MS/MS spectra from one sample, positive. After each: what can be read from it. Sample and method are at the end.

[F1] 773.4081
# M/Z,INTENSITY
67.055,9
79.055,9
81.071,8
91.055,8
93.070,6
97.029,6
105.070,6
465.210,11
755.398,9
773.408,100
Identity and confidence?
Neutral losses: H2O to 755.398. Low-mass fragments fit 105.070 C8H9+, 97.029 C5H5O2+, 93.070 C7H9+. Collision energy 27.5.

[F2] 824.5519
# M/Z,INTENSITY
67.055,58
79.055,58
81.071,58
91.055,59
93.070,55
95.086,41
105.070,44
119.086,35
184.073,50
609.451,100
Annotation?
Low-mass fragments fit 119.086 C9H11+, 105.070 C8H9+, 95.086 C7H11+, 93.070 C7H9+. Collision energy 27.5.

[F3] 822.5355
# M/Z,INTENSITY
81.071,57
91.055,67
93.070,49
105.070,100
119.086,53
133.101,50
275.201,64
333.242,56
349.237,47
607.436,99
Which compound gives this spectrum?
Low-mass fragments fit 133.101 C10H13+, 119.086 C9H11+, 105.070 C8H9+, 93.070 C7H9+, 91.055 C7H7+. Possible markers: 91.055 (benzyl or tropylium). Collision energy 27.5.

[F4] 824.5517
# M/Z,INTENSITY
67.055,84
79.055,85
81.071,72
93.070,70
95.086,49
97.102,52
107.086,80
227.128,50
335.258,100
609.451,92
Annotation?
Low-mass fragments fit 107.086 C8H11+, 97.102 C7H13+, 95.086 C7H11+, 93.070 C7H9+. Collision energy 27.5.

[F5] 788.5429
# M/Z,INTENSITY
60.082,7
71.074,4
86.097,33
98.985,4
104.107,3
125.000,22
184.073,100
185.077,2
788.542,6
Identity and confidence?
Likely the lipid PS 36:2 (C42H78NO10P, [M+H]+). Collision energy 27.5.
Peak assignments: m/z 60.082 C3H10N+ | m/z 86.097 C5H12N+ | m/z 98.985 H4O4P+ | m/z 125.000 C2H6O4P+ | m/z 184.073 C5H15NO4P+ | m/z 788.542 C42H79NO10P+ (precursor)

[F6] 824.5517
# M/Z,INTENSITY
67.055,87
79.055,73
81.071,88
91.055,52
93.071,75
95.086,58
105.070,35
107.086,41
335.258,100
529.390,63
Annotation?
Low-mass fragments fit 107.086 C8H11+, 105.070 C8H9+, 95.086 C7H11+. Collision energy 27.5.

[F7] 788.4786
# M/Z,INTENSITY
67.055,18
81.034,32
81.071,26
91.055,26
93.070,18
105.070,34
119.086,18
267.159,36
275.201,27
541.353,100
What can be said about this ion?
Low-mass fragments fit 119.086 C9H11+, 105.070 C8H9+, 93.070 C7H9+, 91.055 C7H7+. Possible markers: 91.055 (benzyl or tropylium). Collision energy 27.5.

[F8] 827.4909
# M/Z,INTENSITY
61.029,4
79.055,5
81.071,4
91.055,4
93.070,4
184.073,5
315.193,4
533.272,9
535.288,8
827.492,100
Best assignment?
Low-mass fragments fit 93.070 C7H9+, 91.055 C7H7+. Possible markers: 91.055 (benzyl or tropylium). Collision energy 27.5.

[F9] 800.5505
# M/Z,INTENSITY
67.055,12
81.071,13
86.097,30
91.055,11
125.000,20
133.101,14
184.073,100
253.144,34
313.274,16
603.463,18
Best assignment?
Low-mass fragments fit 133.101 C10H13+. Collision energy 27.5.

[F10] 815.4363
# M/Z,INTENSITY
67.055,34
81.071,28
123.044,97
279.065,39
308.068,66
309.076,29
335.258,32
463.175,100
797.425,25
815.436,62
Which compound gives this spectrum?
Neutral losses: H2O to 797.425. Low-mass fragments fit 123.044 C7H7O2+. Collision energy 27.5.

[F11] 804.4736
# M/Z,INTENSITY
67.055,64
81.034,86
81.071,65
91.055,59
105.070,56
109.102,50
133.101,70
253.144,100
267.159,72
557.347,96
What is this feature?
Low-mass fragments fit 133.101 C10H13+, 109.102 C8H13+, 105.070 C8H9+, 91.055 C7H7+. Possible markers: 91.055 (benzyl or tropylium). Collision energy 27.5.

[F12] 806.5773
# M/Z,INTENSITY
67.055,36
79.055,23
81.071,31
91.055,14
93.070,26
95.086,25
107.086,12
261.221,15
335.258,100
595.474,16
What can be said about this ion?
Low-mass fragments fit 107.086 C8H11+, 95.086 C7H11+, 93.070 C7H9+, 91.055 C7H7+. Collision energy 27.5.

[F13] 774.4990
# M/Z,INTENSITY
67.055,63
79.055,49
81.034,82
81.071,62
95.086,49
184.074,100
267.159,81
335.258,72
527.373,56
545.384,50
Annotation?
Low-mass fragments fit 95.086 C7H11+. Collision energy 27.5.

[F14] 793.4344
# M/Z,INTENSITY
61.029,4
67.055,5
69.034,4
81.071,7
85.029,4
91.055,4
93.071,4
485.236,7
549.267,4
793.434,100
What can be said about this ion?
Tentative composition C40H66NaO14+. Collision energy 27.5.
Peak assignments: m/z 61.029 C2H5O2+ | m/z 67.055 C5H7+ | m/z 69.034 C4H5O+ | m/z 81.071 C6H9+ | m/z 85.029 C4H5O2+ | m/z 91.055 C7H7+ | m/z 93.071 C7H9+ | m/z 485.236 C22H38NaO10+ | m/z 549.267 C27H42NaO10+ | m/z 793.434 C40H66NaO14+ (precursor)

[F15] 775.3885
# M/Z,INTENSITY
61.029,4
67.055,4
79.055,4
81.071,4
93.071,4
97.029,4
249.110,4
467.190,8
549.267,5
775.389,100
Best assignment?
Low-mass fragments fit 97.029 C5H5O2+. Collision energy 27.5.

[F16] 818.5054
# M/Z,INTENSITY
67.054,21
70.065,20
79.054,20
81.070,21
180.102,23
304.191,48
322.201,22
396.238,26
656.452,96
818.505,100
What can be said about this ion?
Neutral losses: C6H10O5 to 656.452. Low-mass fragments fit 81.070 C6H9+, 79.054 C6H7+, 70.065 C4H8N+, 67.054 C5H7+. Possible markers: 70.065 (proline immonium). Collision energy 27.5.

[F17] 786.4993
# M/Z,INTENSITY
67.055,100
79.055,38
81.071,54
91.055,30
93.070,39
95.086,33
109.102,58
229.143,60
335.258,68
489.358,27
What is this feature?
Tentative composition C41H72NO13+. Collision energy 27.5.
Peak assignments: m/z 67.055 C5H7+ | m/z 79.055 C6H7+ | m/z 81.071 C6H9+ | m/z 91.055 C7H7+ | m/z 93.070 C7H9+ | m/z 95.086 C7H11+ | m/z 109.102 C8H13+ | m/z 229.143 C12H21O4+ | m/z 335.258 C21H35O3+ | m/z 489.358 C30H49O5+

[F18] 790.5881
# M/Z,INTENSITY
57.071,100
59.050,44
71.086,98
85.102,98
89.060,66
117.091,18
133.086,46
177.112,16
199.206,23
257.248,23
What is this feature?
C39H84NO14+; most likely C39H80O14 as [M+NH4]+. No structure assigned. Collision energy 27.5.
Candidates for C39H80O14 [M+NH4]+, with the chance of each: 0.15 CCCCCCCCCCOCC(C)OCC(C)OCC(C)OCCOCCOCCOCCOCCOCCOCCOCCOCCOCCO (in silico) | 0.03 CCCCCCCCCCCCCOCCOCCOCCOCCOCCOCCOCCOCCOCCOCCOCCOCCOCCO | 0.82 other
Peak assignments: m/z 57.071 C4H9+ | m/z 59.050 C3H7O+ | m/z 71.086 C5H11+ | m/z 85.102 C6H13+ | m/z 89.060 C4H9O2+ | m/z 117.091 C6H13O2+ | m/z 133.086 C6H13O3+ | m/z 177.112 C8H17O4+ | m/z 199.206 C13H27O+ | m/z 257.248 C16H33O2+

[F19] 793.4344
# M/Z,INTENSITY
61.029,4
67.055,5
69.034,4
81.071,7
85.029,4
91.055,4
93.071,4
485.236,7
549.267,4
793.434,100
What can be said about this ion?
Tentative composition C40H66NaO14+. Collision energy 27.5.
Peak assignments: m/z 61.029 C2H5O2+ | m/z 67.055 C5H7+ | m/z 69.034 C4H5O+ | m/z 81.071 C6H9+ | m/z 85.029 C4H5O2+ | m/z 91.055 C7H7+ | m/z 93.071 C7H9+ | m/z 485.236 C22H38NaO10+ | m/z 549.267 C27H42NaO10+ | m/z 793.434 C40H66NaO14+ (precursor)

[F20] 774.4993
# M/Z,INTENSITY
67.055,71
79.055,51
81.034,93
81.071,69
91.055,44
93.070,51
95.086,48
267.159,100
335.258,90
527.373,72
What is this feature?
Low-mass fragments fit 95.086 C7H11+, 93.070 C7H9+, 91.055 C7H7+. Possible markers: 91.055 (benzyl or tropylium). Collision energy 27.5.

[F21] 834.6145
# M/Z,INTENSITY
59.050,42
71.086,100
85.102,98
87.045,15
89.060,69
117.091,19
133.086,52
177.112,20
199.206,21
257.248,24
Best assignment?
Tentatively CCCCCCCCCCCCCOCCOCCOCCOCCOCCOCCOCCOCCOCCOCCOCCOCCOCCOCCO or a related isomer (C41H84O15, [M+NH4]+). Class: Organooxygen compounds. Collision energy 27.5.
Candidates for C41H84O15 [M+NH4]+, with the chance of each: 0.15 CCCCCCCCCCCCCOCCOCCOCCOCCOCCOCCOCCOCCOCCOCCOCCOCCOCCOCCO | 0.10 CCCCCCCCCCOCC(C)OCC(C)OCC(C)OCCOCCOCCOCCOCCOCCOCCOCCOCCOCCOCCO (in silico) | 0.75 other
Peak assignments: m/z 59.050 C3H7O+ | m/z 71.086 C5H11+ | m/z 85.102 C6H13+ | m/z 87.045 C4H7O2+ | m/z 89.060 C4H9O2+ | m/z 117.091 C6H13O2+ | m/z 133.086 C6H13O3+ | m/z 177.112 C8H17O4+ | m/z 199.206 C13H27O+ | m/z 257.248 C16H33O2+

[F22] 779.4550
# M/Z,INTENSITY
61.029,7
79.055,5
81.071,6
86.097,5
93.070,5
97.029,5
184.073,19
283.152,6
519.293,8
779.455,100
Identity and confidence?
Low-mass fragments fit 97.029 C5H5O2+, 93.070 C7H9+. Collision energy 27.5.

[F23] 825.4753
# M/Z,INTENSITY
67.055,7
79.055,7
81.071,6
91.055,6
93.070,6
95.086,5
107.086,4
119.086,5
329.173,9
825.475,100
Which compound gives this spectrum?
Low-mass fragments fit 119.086 C9H11+, 107.086 C8H11+, 93.070 C7H9+. Collision energy 27.5.

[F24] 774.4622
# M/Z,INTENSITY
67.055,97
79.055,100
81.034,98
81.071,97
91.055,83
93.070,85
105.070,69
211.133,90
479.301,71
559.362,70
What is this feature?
Low-mass fragments fit 105.070 C8H9+, 93.070 C7H9+, 91.055 C7H7+. Possible markers: 91.055 (benzyl or tropylium). Collision energy 27.5.

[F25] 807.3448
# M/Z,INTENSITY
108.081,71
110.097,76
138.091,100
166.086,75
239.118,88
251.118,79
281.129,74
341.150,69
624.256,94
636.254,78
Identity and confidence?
Tentative composition C41H51N4O13+. Collision energy 27.5.
Peak assignments: m/z 108.081 C7H10N+ | m/z 110.097 C7H12N+ | m/z 138.091 C8H12NO+ | m/z 166.086 C9H12NO2+ | m/z 239.118 C15H15N2O+ | m/z 251.118 C16H15N2O+ | m/z 281.129 C17H17N2O2+ | m/z 341.150 C19H21N2O4+ | m/z 624.256 C32H38N3O10+ | m/z 636.254 C33H38N3O10+

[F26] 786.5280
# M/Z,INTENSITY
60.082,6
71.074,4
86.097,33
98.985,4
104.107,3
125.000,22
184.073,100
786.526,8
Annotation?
Likely the lipid PC 34:4;O2 (C42H76NO10P, [M+H]+). Collision energy 27.5.
Peak assignments: m/z 60.082 C3H10N+ | m/z 86.097 C5H12N+ | m/z 125.000 C2H6O4P+ | m/z 184.073 C5H15NO4P+ | m/z 786.526 C42H77NO10P+ (precursor)

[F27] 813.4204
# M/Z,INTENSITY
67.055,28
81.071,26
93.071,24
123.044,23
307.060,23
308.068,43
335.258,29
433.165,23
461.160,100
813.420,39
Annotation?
Low-mass fragments fit 123.044 C7H7O2+. Collision energy 27.5.

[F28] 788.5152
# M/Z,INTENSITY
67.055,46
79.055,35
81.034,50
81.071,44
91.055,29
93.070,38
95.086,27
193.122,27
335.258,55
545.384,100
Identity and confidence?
Low-mass fragments fit 95.086 C7H11+, 93.070 C7H9+, 91.055 C7H7+. Possible markers: 91.055 (benzyl or tropylium). Collision energy 27.5.

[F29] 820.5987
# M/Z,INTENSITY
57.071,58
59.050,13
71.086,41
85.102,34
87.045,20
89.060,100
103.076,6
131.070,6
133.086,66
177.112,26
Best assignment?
C40H86NO15+; most likely C40H82O15 as [M+NH4]+. No structure assigned. Collision energy 27.5.
Candidates for C40H82O15 [M+NH4]+, with the chance of each: 0.30 CCCCCCCCCCCCOCCOCCOCCOCCOCCOCCOCCOCCOCCOCCOCCOCCOCCOCCO | 0.70 other
Peak assignments: m/z 57.071 C4H9+ | m/z 59.050 C3H7O+ | m/z 71.086 C5H11+ | m/z 85.102 C6H13+ | m/z 87.045 C4H7O2+ | m/z 89.060 C4H9O2+ | m/z 103.076 C5H11O2+ | m/z 131.070 C6H11O3+ | m/z 133.086 C6H13O3+ | m/z 177.112 C8H17O4+

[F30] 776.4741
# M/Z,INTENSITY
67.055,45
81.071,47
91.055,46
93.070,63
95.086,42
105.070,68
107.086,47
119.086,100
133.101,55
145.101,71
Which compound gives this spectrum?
Low-mass fragments fit 145.101 C11H13+, 133.101 C10H13+, 119.086 C9H11+, 107.086 C8H11+, 105.070 C8H9+, 95.086 C7H11+, 93.070 C7H9+, 91.055 C7H7+. Possible markers: 91.055 (benzyl or tropylium). Collision energy 27.5.

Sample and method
Organism listed for the study: Tamarindus indica
Instrument: Q Exactive
Title: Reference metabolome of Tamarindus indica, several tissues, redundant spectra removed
